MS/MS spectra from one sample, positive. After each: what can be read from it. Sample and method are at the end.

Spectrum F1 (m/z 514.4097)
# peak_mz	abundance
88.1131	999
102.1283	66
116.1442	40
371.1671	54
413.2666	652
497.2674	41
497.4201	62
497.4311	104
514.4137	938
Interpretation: Low-mass fragments fit 102.1283 C6H16N+, 88.1131 C5H14N+. Eluted at 720 s.

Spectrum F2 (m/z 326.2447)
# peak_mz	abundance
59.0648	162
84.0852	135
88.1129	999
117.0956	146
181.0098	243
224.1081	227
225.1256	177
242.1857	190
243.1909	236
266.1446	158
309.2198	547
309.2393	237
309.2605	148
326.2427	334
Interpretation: Precursor loses NH3 to 309.2198. Low-mass fragments fit 88.1129 C5H14N+. Tentative formulas, best first: C15H37NO4P+ (score 0.23, explains 32%). Eluted at 1080 s.

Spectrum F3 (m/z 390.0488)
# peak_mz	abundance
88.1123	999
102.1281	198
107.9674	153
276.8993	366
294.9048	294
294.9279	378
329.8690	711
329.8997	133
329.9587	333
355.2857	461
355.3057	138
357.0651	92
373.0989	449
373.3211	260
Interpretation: Low-mass fragments fit 102.1281 C6H16N+, 88.1123 C5H14N+. Eluted at 907 s.

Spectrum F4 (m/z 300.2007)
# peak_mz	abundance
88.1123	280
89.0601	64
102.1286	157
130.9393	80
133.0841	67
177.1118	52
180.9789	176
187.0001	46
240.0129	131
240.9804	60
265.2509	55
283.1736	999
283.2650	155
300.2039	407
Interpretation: Tentative composition C12H30NO7+. This spectrum alone may not be enough to confirm it. Eluted at 1057 s.
Fragment ions: 89.0601 C4H9O2+ | 283.1736 C12H27O7+ (NH3 lost) | 300.2039 precursor

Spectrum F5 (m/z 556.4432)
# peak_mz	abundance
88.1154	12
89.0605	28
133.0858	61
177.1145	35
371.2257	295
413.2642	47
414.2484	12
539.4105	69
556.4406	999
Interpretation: [M+NH4]+ of C28H58O9; a weak lead is Octaethylene glycol monododecyl ether, CCCCCCCCCCCCOCCOCCOCCOCCOCCOCCOCCOCCO or something close to it. Eluted at 1053 s.
Fragment ions: 89.0605 C4H9O2+ | 133.0858 C6H13O3+ | 177.1145 C11H15NO+• | 371.2257 C16H35O9+ | 556.4406 precursor
Structure candidates for C28H58O9 [M+NH4]+, most likely first: Octaethylene glycol monododecyl ether, CCCCCCCCCCCCOCCOCCOCCOCCOCCOCCOCCOCCO (41%) | other (59%)

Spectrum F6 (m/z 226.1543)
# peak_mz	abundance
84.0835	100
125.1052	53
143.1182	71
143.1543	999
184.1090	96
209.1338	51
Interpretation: Tentative composition C11H20N3O2+. Eluted at 1162 s.
Fragment ions: 143.1182 C7H15N2O+ (C4H5NO lost) | 143.1543 C8H19N2+ (C3HNO2 lost) | 184.1090 C8H14N3O2+ (C3H6 lost)
Structure candidates for C11H16N2O2 [M+NH4]+, most likely first: Pilocarpine, CCC1C(=O)OCC1Cc1cncn1C (10%) | other (90%)

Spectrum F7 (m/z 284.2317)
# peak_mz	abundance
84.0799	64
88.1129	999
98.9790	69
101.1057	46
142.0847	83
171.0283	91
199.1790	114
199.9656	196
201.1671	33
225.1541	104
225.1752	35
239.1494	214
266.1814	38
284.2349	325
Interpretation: Low-mass fragments fit 88.1129 C5H14N+, 84.0799 C5H10N+. Tentative formulas, best first: C15H30N3O2+ (score 0.08, explains 34%). Eluted at 677 s.

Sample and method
Organism or sample type: Mus musculus
Health: control
Material: sciatic nerve
Genotype: db/m
Enos background: +/+
Dataset: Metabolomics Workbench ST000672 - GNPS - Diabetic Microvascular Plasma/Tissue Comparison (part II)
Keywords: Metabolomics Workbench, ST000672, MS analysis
